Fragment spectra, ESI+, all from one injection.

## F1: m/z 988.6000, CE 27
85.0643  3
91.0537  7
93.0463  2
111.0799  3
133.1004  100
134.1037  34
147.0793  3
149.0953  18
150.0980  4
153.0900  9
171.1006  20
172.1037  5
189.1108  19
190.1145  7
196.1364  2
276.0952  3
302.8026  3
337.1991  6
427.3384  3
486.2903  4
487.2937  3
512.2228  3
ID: Small ions: 133.1004 C10H13+, 91.0537 C7H7+. Formula: undetermined. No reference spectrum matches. RT 4.7 min.

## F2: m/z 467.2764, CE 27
89.0593  3
91.0538  4
105.0691  1
133.1004  100 <C10H13+>
147.0796  8 <C10H11O+>
149.0952  3
188.0694  2
213.1261  1
255.2300  2
256.2333  2
ID: Tentative composition C29H39O5+. RT 4.6 min.
Possible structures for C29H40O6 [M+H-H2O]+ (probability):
- CCCc1ccc(C2OC(C(O)CO)C3OC(c4ccc(CCC)cc4)OC(CCC)C3O2)cc1 23%
- other 77%

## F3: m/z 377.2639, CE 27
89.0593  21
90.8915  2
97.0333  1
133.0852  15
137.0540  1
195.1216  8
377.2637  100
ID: Probably MG 18:2, C21H38O4, as [M+Na]+. This ion alone may not settle the call. RT 4.6 min.

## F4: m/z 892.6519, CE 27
87.0435  22 <C4H7O2+>
89.0593  100 <C4H9O2+>
95.0850  10 <C7H11+>
117.0333  7 <C8H5O+>
121.1004  10 <C9H13+>
131.0699  7 <C6H11O3+>
133.0853  94 <C6H13O3+>
136.0417  23
139.1434  6
148.8141  6
148.8248  7
148.8355  12
148.8470  14
148.8672  7
167.8002  8
177.1110  32 <C8H17O4+>
282.1978  6
444.0536  6
494.2938  7
507.2706  8
542.4877  6
636.6366  6
653.2858  7
713.3712  6
724.4855  7
ID: Tentatively CCCCCCCCCCCCCCOCCOCCOCCOCCOCCOCCOCCOCCOCCOCCOCCOCCOCCOCCOCCO or a related isomer (C44H90O16, [M+NH4]+). This scan alone may not settle the call. RT 4.6 min.
Possible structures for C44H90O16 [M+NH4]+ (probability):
- CCCCCCCCCCCCCCOCCOCCOCCOCCOCCOCCOCCOCCOCCOCCOCCOCCOCCOCCOCCO 26%
- other 74%

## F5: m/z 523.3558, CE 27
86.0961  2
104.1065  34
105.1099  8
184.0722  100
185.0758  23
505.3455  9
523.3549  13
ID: The ion is C26H53NO7P+. Likely class: Glycerophospholipids. What was isolated is the M+1 isotope of that ion. The spectrum may be mixed. RT 4.6 min.

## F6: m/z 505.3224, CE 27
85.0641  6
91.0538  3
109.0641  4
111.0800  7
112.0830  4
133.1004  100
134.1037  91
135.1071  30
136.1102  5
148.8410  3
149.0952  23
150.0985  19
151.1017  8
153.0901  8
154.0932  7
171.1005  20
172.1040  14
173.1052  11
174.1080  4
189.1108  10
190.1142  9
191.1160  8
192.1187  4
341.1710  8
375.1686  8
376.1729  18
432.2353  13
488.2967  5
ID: Tentative composition C29H47NO4P+. What was isolated is the M+1 isotope of that ion. RT 4.6 min.

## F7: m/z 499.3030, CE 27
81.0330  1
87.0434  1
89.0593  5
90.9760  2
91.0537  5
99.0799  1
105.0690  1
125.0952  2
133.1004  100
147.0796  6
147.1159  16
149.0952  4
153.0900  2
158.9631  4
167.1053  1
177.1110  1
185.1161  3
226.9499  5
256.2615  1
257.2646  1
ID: Small ions: 147.1159 C11H15+, 133.1004 C10H13+, 91.0537 C7H7+, 89.0593 C4H9O2+. Tentative formulas, best first: C25H43N2O8+ (84% of fragment height). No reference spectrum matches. RT 4.6 min.

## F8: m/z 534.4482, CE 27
87.0435  1
89.0592  1
133.1004  1
134.1037  1
150.0986  1
219.1729  12 <C15H23O+>
256.2618  44 <C16H34NO+>
274.2723  2
305.2100  2 <C19H29O3+>
478.3865  1
534.4484  100 <C33H60NO4+ precursor>
ID: Tentative composition C33H60NO4+. RT 4.6 min.
Possible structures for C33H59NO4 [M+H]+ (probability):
- CCCCCCCCCCCCN(CCO)CCOC(=O)CCc1cc(C(C)(C)C)c(O)c(C(C)(C)C)c1 (in silico) 13%
- other 87%

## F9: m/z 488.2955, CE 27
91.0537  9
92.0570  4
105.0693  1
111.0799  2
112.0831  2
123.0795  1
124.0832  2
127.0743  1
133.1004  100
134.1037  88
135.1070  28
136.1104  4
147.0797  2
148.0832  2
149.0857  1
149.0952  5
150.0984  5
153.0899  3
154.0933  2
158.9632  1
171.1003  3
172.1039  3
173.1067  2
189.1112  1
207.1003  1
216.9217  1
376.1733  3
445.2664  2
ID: Small ions: 133.1004 C10H13+, 91.0537 C7H7+. Formula: undetermined. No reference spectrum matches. RT 4.6 min.

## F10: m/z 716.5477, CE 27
87.0436  9 <C4H7O2+>
89.0593  100 <C4H9O2+>
95.0486  1
117.0902  1
131.0696  5 <C6H11O3+>
133.0852  98 <C6H13O3+>
171.1369  19 <C10H19O2+>
175.0952  4
177.1111  27 <C8H17O4+>
184.0721  1
195.1219  1
199.1676  1
221.1369  4 <C10H21O5+>
227.1991  24 <C14H27O2+>
228.2024  1
239.1469  2
265.1626  1
283.1734  2
309.1881  2
415.2501  2
503.3031  9 <C22H47O12+>
716.5505  1 <C36H78NO12+ precursor>
ID: Likely formula C36H74O12 ([M+NH4]+, ion C36H78NO12+). Likely class: Organooxygen compounds. RT 4.7 min.
Possible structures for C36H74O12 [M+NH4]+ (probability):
- CCCCCCCCCCCCCCOCCOCCOCCOCCOCCOCCOCCOCCOCCOCCOCCO 46%
- other 54%

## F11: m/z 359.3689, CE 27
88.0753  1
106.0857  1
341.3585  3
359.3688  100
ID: Tentative composition C22H48NO2+. What was isolated is the M+1 isotope of that ion. RT 4.7 min.

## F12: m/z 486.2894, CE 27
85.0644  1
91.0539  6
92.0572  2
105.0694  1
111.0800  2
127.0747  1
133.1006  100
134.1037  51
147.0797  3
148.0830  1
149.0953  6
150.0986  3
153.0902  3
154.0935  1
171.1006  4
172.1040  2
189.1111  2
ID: [M+H]+ of C29H40O6; best candidate, uncertain: CCCc1ccc(C2OC(C(O)CO)C3OC(c4ccc(CCC)cc4)OC(CCC)C3O2)cc1. What was isolated is the M+1 isotope of that ion. RT 4.6 min.

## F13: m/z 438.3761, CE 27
85.1006  2
85.9132  2
89.0593  75
90.9759  2
133.0851  100
151.0956  8 <C6H15O4+>
177.1108  10
184.0721  2
195.1215  8 <C8H19O5+>
197.2193  2
226.2270  2
239.1473  73 <C10H23O6+>
270.0971  2
ID: Likely formula C23H48O6 ([M+NH4]+, ion C23H52NO6+). Likely class: Organooxygen compounds. RT 4.7 min.
Possible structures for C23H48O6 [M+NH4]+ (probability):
- 2-[2-[2-[2-(2-tridecoxyethoxy)ethoxy]ethoxy]ethoxy]ethanol, CCCCCCCCCCCCCOCCOCCOCCOCCOCCO 20%
- CCCCCCCCCCCC(C)OCCOCCOCCOCCOCCO (in silico) 11%
- other 69%

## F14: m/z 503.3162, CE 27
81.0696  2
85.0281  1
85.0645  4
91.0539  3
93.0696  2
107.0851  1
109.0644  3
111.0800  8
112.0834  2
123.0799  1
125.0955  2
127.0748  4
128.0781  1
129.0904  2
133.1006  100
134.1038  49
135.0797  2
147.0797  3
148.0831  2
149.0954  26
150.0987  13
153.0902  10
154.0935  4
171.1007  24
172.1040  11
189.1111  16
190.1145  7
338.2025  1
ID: [M+NH4]+ of C29H40O6, probably CCCc1ccc(C2OC(C(O)CO)C3OC(c4ccc(CCC)cc4)OC(CCC)C3O2)cc1. Likely class: Benzene and substituted derivatives. What was isolated is the M+1 isotope of that ion. RT 4.6 min.

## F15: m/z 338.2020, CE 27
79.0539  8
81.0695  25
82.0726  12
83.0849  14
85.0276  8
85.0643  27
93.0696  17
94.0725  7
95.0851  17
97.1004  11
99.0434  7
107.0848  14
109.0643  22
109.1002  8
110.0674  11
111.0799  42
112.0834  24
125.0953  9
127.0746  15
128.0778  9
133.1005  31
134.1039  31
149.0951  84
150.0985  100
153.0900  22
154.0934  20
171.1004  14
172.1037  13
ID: Likely formula C19H28O5 ([M+H]+, ion C19H29O5+). What was isolated is the M+1 isotope of that ion. RT 4.6 min.

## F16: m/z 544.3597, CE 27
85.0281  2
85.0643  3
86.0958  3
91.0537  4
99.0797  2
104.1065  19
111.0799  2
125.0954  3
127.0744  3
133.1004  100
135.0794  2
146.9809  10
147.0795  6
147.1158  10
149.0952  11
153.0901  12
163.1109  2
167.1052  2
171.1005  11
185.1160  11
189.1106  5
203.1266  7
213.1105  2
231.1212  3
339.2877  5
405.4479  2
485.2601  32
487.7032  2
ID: Small ions: 133.1004 C10H13+, 104.1065 C5H14NO+. Possible markers: 104.1065 (choline). Formula: undetermined. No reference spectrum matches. RT 4.7 min.

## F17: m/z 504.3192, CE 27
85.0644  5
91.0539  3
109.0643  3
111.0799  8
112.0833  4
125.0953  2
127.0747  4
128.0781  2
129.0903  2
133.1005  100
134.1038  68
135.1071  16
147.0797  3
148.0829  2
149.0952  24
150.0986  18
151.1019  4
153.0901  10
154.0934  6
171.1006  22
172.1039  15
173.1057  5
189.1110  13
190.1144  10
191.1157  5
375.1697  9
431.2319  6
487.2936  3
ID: [M+NH4]+ of C29H40O6; best candidate, uncertain: CCCc1ccc(C2OC(C(O)CO)C3OC(c4ccc(CCC)cc4)OC(CCC)C3O2)cc1. What was isolated is the M+2 isotope of that ion. RT 4.6 min.

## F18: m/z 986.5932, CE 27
81.0694  1
85.0279  1
85.0642  2
91.0538  7 <C7H7+>
105.0692  2
109.0643  3
111.0799  5 <C7H11O+>
123.0796  1
125.0955  1
127.0746  2
133.1004  100 <C10H13+>
135.0793  1
147.0796  3
149.0952  20 <C10H13O+>
153.0901  8 <C9H13O2+>
169.0852  1
171.1006  20 <C9H15O3+>
189.1109  21 <C9H17O4+>
337.1983  5 <C19H29O5+>
485.2863  7 <C29H41O6+>
ID: [2M+NH4]+ of C29H40O6; best candidate, uncertain: CCCc1ccc(C2OC(C(O)CO)C3OC(c4ccc(CCC)cc4)OC(CCC)C3O2)cc1. This ion alone may not settle the call. RT 4.7 min.

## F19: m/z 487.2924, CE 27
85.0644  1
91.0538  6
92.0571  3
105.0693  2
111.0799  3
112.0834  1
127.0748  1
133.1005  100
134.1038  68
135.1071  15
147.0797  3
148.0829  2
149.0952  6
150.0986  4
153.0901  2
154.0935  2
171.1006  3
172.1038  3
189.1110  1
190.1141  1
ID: Small ions: 133.1005 C10H13+, 91.0538 C7H7+. Formula: undetermined. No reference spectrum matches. RT 4.6 min.

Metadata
Organism: Helicoverpa armigera
Acquired on: Thermo Fusion Tribrid Orbitrap
Run details: treatment: artificial diet with rCanPI-7 protease inhibitor; method: positive mode; material: whole larvae; medium: artificial diet; time: mid response (12-24 h); chromatography: Reversed phase; ACQUITY UPLC HSS T3 (100 x 2.1mm,1.8um)
Title: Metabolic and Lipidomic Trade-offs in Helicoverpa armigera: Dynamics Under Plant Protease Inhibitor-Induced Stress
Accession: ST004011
